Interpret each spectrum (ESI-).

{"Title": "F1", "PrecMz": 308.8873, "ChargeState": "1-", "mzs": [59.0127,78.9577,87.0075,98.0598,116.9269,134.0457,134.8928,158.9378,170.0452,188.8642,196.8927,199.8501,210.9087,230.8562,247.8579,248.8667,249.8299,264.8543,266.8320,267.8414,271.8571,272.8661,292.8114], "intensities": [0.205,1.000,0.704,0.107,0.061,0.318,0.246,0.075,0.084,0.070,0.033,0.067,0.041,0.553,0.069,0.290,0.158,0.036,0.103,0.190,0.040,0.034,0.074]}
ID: Low-mass fragments fit 87.0075 C3H3O3-, 59.0127 C2H3O2-.

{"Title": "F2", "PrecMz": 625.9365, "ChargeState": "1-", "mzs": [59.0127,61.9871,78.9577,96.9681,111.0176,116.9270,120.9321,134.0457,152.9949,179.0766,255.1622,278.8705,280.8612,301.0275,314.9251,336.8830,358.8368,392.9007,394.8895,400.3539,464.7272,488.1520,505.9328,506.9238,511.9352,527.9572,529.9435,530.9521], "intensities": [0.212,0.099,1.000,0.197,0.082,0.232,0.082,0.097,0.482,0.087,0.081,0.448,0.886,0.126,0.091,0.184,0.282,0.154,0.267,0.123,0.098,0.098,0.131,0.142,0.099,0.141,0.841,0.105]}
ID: Likely inorganic or metal-containing ion.

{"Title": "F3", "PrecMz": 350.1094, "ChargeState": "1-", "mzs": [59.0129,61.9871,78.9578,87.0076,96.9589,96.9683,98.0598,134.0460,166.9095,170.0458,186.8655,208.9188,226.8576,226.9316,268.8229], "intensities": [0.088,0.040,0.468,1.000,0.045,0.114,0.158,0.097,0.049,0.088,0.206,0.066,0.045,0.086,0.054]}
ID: Low-mass fragments fit 134.0460 C5H4N5-, 87.0076 C3H3O3-, 59.0129 C2H3O2-.

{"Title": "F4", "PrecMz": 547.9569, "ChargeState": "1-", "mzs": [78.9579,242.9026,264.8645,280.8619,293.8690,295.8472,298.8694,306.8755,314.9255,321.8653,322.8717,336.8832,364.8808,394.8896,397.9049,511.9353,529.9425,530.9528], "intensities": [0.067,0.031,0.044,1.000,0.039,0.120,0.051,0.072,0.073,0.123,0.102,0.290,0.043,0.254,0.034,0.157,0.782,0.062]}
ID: Likely inorganic or metal-containing ion.

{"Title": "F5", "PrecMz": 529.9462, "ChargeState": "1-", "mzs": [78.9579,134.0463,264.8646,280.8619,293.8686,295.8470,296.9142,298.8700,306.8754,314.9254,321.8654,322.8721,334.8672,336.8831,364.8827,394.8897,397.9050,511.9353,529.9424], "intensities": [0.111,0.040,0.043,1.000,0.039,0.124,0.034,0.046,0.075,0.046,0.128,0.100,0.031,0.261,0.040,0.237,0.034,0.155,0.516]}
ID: Likely inorganic or metal-containing ion.

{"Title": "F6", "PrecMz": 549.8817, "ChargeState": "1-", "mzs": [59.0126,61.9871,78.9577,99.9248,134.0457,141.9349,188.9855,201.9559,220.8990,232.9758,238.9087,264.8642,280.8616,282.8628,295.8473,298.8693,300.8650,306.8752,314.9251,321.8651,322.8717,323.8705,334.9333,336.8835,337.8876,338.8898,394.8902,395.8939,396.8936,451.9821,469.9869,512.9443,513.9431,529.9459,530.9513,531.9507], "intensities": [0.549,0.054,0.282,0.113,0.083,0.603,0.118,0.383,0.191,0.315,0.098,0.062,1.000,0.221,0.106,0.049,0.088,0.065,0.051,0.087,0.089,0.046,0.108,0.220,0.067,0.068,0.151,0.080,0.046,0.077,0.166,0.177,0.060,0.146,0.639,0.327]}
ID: Likely inorganic or metal-containing ion.

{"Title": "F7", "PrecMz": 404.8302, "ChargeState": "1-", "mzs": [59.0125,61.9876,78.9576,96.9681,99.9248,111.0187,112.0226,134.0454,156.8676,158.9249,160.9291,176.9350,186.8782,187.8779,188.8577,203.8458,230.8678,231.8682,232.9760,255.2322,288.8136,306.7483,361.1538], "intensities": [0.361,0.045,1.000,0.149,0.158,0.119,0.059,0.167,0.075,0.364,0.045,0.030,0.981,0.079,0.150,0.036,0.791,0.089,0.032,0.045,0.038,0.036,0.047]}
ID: Likely inorganic or metal-containing ion.

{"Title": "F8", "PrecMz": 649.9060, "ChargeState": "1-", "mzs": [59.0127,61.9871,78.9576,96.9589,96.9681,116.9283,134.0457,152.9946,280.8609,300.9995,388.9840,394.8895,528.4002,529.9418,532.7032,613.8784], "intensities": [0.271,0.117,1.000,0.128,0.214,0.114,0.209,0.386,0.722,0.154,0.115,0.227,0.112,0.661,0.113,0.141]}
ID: Likely inorganic or metal-containing ion.

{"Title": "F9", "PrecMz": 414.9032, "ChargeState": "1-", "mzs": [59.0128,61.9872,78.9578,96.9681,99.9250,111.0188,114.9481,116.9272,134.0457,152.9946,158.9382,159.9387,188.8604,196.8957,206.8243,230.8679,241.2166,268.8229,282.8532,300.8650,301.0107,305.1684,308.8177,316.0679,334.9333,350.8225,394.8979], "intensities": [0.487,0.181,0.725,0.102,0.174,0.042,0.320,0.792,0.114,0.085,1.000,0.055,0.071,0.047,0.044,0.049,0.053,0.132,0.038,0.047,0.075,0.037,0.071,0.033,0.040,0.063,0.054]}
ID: Likely inorganic or metal-containing ion.

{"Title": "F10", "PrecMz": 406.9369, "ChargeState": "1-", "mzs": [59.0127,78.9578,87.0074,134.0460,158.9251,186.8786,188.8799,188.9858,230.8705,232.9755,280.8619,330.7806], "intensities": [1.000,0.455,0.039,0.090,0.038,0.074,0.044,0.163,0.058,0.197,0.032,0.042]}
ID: Likely inorganic or metal-containing ion.

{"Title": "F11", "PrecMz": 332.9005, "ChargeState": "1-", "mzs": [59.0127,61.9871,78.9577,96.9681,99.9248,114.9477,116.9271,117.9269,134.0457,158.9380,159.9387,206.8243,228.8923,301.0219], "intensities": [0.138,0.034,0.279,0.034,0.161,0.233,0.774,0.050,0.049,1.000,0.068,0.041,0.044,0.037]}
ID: Likely inorganic or metal-containing ion.

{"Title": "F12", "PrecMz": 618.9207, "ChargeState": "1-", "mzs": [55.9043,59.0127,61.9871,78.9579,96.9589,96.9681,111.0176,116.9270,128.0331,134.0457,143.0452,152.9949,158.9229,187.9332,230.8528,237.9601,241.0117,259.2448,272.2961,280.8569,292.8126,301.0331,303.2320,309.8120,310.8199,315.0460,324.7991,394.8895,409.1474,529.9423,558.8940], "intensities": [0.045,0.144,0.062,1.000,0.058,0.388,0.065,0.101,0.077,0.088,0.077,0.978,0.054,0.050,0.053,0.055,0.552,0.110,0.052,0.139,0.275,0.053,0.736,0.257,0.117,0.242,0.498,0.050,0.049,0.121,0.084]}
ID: Likely inorganic or metal-containing ion.

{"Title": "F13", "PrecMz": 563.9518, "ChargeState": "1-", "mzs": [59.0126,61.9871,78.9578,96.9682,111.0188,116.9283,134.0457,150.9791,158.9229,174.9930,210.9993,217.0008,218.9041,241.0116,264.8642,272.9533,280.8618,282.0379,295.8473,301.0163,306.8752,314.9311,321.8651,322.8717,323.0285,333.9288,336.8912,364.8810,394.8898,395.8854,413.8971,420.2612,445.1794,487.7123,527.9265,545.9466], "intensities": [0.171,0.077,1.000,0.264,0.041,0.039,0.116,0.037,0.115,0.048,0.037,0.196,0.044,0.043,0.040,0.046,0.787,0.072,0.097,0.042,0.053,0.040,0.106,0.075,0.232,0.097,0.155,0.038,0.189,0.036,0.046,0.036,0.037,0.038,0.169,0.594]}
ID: Likely inorganic or metal-containing ion.

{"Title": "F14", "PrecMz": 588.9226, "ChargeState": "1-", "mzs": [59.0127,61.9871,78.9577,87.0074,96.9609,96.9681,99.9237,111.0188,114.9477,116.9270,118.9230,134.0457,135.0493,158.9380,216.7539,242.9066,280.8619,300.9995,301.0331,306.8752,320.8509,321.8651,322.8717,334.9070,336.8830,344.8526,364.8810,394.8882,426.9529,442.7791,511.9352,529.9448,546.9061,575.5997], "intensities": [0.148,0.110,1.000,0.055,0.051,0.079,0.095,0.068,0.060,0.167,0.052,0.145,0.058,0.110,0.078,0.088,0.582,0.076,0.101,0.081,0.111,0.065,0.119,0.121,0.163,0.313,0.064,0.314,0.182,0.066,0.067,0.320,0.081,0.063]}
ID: Likely inorganic or metal-containing ion.

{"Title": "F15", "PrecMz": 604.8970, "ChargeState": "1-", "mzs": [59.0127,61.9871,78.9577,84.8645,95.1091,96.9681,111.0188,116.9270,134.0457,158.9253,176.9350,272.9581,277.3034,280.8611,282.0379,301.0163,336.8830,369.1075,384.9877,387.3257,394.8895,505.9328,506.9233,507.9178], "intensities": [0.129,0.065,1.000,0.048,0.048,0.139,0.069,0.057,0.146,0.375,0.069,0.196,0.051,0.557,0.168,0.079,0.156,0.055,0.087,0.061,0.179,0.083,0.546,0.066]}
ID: Low-mass fragments fit 111.0188 C4H3N2O2-, 59.0127 C2H3O2-.

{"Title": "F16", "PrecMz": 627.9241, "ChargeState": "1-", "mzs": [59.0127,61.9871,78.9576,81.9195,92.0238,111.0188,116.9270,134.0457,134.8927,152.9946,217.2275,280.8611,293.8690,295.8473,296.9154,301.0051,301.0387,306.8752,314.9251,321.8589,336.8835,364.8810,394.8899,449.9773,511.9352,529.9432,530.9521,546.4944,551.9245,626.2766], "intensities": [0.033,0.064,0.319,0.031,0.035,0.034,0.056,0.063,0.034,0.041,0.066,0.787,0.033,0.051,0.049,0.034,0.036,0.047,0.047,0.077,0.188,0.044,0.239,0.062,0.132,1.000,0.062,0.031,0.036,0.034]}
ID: Likely inorganic or metal-containing ion.

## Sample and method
Species named by the depositors: Rattus norvegicus
Acquired on: Thermo Q Exactive HF-X Orbitrap
Method: negative ion mode, reversed phase HSS T3
Sample: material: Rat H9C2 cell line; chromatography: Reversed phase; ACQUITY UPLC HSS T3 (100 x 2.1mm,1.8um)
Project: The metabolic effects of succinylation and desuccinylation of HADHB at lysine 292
